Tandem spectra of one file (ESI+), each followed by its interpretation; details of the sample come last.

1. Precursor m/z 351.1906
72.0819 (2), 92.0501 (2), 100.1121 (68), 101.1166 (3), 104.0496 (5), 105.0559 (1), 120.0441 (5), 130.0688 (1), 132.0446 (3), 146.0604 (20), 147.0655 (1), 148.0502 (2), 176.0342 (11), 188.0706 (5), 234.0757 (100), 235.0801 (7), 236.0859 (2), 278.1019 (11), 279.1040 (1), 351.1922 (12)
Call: [M+H]+ of C18H26N2O5; a weak lead is CCN(CC)CCOC(=O)c1ccc(NC(=O)CCC(=O)OC)cc1 or something close to it. Class: Benzene and substituted derivatives. tR 3.8 min.
Peaks:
  351.1922 precursor
  278.1019 C14H16NO5+ (C4H11N lost)
  234.0757 C12H12NO4+
  188.0706 C11H10NO2+
  176.0342 C9H6NO3+
  146.0604 C9H8NO+
  120.0441 C7H6NO+
  104.0496 C7H6N+
  100.1121 C6H14N+

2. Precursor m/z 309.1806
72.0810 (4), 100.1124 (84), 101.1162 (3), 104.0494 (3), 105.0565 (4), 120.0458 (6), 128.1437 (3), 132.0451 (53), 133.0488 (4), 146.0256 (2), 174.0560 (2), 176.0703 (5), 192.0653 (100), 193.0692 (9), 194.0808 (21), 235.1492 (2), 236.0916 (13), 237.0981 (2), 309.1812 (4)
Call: C16H25N2O4+; most likely C16H24N2O4 as [M+H]+. No structure assigned. Class: Benzene and substituted derivatives. tR 3.9 min.
Peaks:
  309.1812 precursor
  236.0916 C12H14NO4+ (C4H11N lost)
  194.0808 C10H12NO3+
  192.0653 C10H10NO3+
  176.0703 C10H10NO2+
  132.0451 C8H6NO+
  120.0458 C7H6NO+
  100.1124 C6H14N+

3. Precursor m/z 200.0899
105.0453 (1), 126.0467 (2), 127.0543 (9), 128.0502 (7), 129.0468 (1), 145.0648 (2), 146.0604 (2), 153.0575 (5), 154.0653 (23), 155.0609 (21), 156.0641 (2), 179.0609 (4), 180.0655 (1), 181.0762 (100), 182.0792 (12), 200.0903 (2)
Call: Not annotated. tR 3.9 min.

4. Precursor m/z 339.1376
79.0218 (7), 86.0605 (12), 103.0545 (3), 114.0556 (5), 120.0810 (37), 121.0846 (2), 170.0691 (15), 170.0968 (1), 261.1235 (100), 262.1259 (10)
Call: Formula candidates: C16H23N2O4S+ (96% of fragment height). If right, neutral C16H22N2O4S, [M+H]+. If C16H23N2O4S+: fragment formulas: 261.1235 C14H17N2O3+, 120.0810 C8H10N+, 114.0556 C5H8NO2+, 86.0605 C4H8NO+, 79.0218 C2H7OS+. tR 4.0 min.

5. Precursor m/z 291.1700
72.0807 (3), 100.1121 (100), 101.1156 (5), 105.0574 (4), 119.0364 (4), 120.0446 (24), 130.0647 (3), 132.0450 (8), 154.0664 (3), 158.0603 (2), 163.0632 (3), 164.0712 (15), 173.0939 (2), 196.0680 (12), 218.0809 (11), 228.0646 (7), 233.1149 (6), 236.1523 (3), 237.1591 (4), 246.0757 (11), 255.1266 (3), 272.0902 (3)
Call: C16H23N2O3+; most likely C16H22N2O3 as [M+H]+. No structure assigned. tR 4.0 min.
Peaks:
  218.0809 C12H12NO3+ (C4H11N lost)
  164.0712 C9H10NO2+
  132.0450 C8H6NO+
  120.0446 C7H6NO+
  100.1121 C6H14N+
Ranked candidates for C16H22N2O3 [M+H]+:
  2-(diethylamino)ethyl 4-(prop-2-enoylamino)benzoate, C=CC(=O)Nc1ccc(C(=O)OCCN(CC)CC)cc1 19%
  none of these 81%

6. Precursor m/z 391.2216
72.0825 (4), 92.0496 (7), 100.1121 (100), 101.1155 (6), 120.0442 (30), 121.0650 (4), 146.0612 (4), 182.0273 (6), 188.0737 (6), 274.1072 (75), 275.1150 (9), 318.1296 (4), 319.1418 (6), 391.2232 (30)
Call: C21H31N2O5+; most likely C21H30N2O5 as [M+H]+. No structure assigned. tR 4.0 min.
Peaks:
  391.2232 precursor
  274.1072 C15H16NO4+
  121.0650 C8H9O+
  120.0442 C7H6NO+
  100.1121 C6H14N+
  92.0496 C6H6N+
Ranked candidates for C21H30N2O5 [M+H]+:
  CCN(CC)CCOC(=O)c1ccc(NC(=O)C2CCCCC2C(=O)O)cc1 28%
  CC=CC(O)C1OC(=O)CC1Nc1ccc(C(=O)OCCN(CC)CC)cc1 (in silico) 4%
  none of these 68%

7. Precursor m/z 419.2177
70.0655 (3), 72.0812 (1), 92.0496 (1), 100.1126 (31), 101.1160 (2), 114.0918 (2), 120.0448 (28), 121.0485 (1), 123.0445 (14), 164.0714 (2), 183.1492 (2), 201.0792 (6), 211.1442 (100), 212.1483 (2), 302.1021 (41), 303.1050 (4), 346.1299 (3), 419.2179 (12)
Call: Low-mass fragments fit 100.1126 C6H14N+. Formula candidates: C22H31N2O6+ (88% of fragment height). tR 4.2 min.

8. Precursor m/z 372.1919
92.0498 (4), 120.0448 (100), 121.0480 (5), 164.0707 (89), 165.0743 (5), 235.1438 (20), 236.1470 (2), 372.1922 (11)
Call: Likely CCN(CCOC(=O)c1ccc(N)cc1)CCOC(=O)c1ccc(N)cc1 (C20H25N3O4, [M+H]+). Class: Benzene and substituted derivatives. tR 4.3 min.
Peaks:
  372.1922 precursor
  235.1438 C13H19N2O2+ from *CCN(CC)CCOC(=O)c1ccc(N)cc1
  164.0707 C9H10NO2+ from *CCOC(=O)c1ccc(N)cc1
  120.0448 C7H6NO+ from *C(=O)c1ccc(N)cc1
  92.0498 C6H6N+ from *c1ccc(N)cc1
Ranked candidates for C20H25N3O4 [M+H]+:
  CCN(CCOC(=O)c1ccc(N)cc1)CCOC(=O)c1ccc(N)cc1 72%
  none of these 28%

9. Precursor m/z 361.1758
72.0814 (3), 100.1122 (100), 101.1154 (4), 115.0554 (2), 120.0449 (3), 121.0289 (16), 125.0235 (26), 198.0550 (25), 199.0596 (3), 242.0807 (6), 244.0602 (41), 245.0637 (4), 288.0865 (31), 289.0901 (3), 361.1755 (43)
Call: Formula candidates: C19H25N2O5+ (86% of fragment height). If right, neutral C19H24N2O5, [M+H]+. If C19H25N2O5+: assigned ions: 288.0865 C15H14NO5+, 244.0602 C13H10NO4+, 242.0807 C14H12NO3+, 198.0550 C12H8NO2+, 125.0235 C6H5O3+, 121.0289 C7H5O2+, 100.1122 C6H14N+. tR 4.4 min.

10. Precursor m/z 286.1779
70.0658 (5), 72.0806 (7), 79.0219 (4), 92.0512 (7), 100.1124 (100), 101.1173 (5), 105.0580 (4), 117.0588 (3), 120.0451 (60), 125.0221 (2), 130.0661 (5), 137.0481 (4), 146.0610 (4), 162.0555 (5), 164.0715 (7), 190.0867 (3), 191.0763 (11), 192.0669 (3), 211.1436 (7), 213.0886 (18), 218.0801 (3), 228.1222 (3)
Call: Likely Butetamate, CCC(C(=O)OCCN(CC)CC)c1ccccc1 (C16H25NO2, [M+Na]+). tR 4.4 min.
Peaks:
  213.0886 C12H14NaO2+ (C4H11N lost)
  164.0715 C9H10NO2+
  146.0610 C9H8NO+
  130.0661 C9H8N+
  120.0451 C7H6NO+
  100.1124 C6H14N+ from *CCN(CC)CC
  72.0806 C4H10N+ from *N(CC)CC
  70.0658 C4H8N+

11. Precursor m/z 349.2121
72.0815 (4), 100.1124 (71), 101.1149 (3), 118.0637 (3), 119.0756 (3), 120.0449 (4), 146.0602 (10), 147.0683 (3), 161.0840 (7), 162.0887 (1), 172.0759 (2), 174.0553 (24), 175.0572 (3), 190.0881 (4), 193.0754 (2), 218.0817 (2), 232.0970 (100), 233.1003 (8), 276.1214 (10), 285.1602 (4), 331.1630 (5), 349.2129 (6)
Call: Low-mass fragments fit 100.1124 C6H14N+. Formula candidates: C19H29N2O4+ (71% of fragment height). tR 4.4 min.

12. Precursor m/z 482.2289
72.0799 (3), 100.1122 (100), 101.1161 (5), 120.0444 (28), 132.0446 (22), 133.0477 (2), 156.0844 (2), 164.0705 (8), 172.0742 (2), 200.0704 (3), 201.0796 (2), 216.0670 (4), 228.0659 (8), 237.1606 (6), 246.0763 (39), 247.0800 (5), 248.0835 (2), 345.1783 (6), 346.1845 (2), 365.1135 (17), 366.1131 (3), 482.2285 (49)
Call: Low-mass fragments fit 100.1122 C6H14N+. Formula candidates: C26H32N3O6+ (84% of fragment height). tR 4.5 min.

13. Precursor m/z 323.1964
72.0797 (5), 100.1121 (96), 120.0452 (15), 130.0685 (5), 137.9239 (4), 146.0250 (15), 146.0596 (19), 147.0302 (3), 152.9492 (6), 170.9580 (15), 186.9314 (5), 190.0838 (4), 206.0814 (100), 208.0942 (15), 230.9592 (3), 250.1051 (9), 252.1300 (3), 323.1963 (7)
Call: Low-mass fragments fit 100.1121 C6H14N+. Formula candidates: C17H27N2O4+ (45% of fragment height). tR 4.5 min.

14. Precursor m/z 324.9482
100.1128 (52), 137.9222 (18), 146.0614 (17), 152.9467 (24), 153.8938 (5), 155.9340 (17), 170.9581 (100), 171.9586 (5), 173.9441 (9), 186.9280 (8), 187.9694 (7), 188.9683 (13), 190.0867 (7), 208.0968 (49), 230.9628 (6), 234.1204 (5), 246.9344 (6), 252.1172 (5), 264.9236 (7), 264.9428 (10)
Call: Reads as inorganic or metal-containing ion. tR 4.5 min.

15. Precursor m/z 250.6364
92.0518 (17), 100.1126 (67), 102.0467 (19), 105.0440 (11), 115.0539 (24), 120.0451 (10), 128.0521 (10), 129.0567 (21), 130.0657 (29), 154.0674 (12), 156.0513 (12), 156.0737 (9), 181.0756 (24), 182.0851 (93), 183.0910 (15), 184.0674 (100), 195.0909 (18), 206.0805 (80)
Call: Unassigned. tR 4.5 min.

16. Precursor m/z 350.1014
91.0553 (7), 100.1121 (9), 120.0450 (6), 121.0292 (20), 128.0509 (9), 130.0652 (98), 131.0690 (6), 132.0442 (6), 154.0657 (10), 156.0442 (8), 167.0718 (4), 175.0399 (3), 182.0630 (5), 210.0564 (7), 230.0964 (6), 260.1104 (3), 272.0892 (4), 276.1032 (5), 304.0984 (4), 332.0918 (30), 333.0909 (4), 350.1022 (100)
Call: Mass differences fit H2O to 332.0918. Formula candidates: C12H20N3O7S+ (89% of fragment height). If right, neutral C12H19N3O7S, [M+H]+. If C12H20N3O7S+: main product ions: 332.0918 C12H18N3O6S+, 304.0984 C11H18N3O5S+, 276.1032 C10H18N3O4S+, 230.0964 C9H16N3O2S+, 182.0630 C9H12NOS+, 167.0718 C9H11O3+, 132.0442 C8H6NO+, 130.0652 C9H8N+, 121.0292 C7H5O2+, 120.0450 C7H6NO+, 100.1121 C6H14N+, 91.0553 C7H7+. tR 4.5 min.

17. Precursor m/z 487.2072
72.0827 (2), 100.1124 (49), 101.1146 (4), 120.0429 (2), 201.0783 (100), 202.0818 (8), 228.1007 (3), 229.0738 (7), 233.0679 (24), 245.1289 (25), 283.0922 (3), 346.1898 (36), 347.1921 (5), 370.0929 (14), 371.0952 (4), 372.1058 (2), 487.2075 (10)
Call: Mass differences fit C2H8NO4P to 346.1898. Low-mass fragments fit 100.1124 C6H14N+. tR 4.6 min.

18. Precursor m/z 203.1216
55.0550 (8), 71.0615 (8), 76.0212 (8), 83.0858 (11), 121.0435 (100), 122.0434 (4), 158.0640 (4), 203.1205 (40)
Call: C9H19N2OS+; most likely C9H18N2OS as [M+H]+. No structure assigned. tR 4.6 min.
Peaks:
  203.1205 precursor
  121.0435 C3H9N2OS+ (C6H10 lost)
  83.0858 C6H11+
  76.0212 C2H6NS+
  71.0615 C3H7N2+
  55.0550 C4H7+

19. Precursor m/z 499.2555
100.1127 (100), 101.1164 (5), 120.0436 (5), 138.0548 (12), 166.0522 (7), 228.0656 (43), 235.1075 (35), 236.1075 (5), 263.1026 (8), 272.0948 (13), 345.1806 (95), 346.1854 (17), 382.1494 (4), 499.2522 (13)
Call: Low-mass fragments fit 100.1127 C6H14N+. Formula candidates: C26H35N4O6+ (93% of fragment height). tR 4.6 min.

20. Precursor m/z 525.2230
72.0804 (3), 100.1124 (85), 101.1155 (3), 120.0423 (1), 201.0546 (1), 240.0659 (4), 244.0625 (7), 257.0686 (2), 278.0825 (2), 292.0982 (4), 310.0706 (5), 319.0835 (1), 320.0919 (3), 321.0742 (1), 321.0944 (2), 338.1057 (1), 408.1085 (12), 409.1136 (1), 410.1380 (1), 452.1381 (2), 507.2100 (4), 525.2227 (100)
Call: Formula candidates: C28H33N2O8+ (82% of fragment height). If C28H33N2O8+: main product ions: 408.1085 C22H18NO7+, 310.0706 C17H12NO5+, 292.0982 C18H14NO3+, 244.0625 C13H10NO4+, 240.0659 C14H10NO3+, 100.1124 C6H14N+. tR 4.7 min.

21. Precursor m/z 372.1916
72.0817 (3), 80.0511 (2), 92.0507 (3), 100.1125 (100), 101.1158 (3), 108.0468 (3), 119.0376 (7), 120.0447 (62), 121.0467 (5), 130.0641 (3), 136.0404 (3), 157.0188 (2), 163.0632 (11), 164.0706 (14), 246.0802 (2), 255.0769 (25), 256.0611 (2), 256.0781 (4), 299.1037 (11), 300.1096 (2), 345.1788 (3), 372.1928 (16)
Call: [M+H]+ of C20H25N3O4; a weak lead is CCN(CCOC(=O)c1ccc(N)cc1)CCOC(=O)c1ccc(N)cc1 or something close to it. Class: Benzene and substituted derivatives. tR 4.7 min.
Peaks:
  372.1928 precursor
  299.1037 C16H15N2O4+ (C4H11N lost)
  255.0769 C14H11N2O3+
  164.0706 C9H10NO2+
  163.0632 C9H9NO2+•
  120.0447 C7H6NO+
  100.1125 C6H14N+

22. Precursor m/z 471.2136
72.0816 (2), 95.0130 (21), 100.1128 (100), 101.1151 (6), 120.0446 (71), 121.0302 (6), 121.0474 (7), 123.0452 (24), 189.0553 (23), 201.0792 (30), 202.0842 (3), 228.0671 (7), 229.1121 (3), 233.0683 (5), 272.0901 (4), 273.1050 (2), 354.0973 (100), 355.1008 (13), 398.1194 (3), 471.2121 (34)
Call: Low-mass fragments fit 123.0452 C7H7O2+, 100.1128 C6H14N+, 95.0130 C5H3O2+. Formula candidates: C25H31N2O7+ (78% of fragment height). tR 4.8 min.

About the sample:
Mass spectrometer: ESI-qQTOF Impact II
Preparation in this study: Cultures 7 days at 28 C, ethyl acetate extraction; 2 ul injected on BEH C18 column, water/acetonitrile gradient with formic acid; Bruker Impact II QqTOF, positive mode, data-dependent MS/MS.
Medium: A1
Extract: ethyl acetate crude extract
Method: positive mode UPLC-MS/MS
Run type: medium control
Title: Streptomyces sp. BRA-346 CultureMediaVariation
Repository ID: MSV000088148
